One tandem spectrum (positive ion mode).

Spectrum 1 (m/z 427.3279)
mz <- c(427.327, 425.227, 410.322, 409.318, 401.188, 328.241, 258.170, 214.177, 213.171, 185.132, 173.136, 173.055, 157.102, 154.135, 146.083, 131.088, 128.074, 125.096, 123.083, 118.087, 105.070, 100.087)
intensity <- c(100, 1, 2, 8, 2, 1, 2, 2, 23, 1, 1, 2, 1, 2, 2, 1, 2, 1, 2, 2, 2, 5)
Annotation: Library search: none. Ranked ion formulas (unconfirmed): C22H43N4O4+ (score 0.34, explains 63%). Mass differences fit H2O to 409.318. Small ions: 173.055 C6H9N2O4+, 157.102 C12H13+, 146.083 C6H12NO3+, 118.087 C5H12NO2+, 105.070 C8H9+, 100.087 C4H10N3+. Retention time: 4.1 min.

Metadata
Organism or sample type: Ceratotherium simum simum
Acquired on: maXis
Study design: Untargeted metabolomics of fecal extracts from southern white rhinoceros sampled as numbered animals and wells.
Sample: material: feces; extract: methanol; method: C18 RP-UHPLC, positive mode, Bruker maXis Impact
Dataset: SD Zoo - TheWilds - Maxis
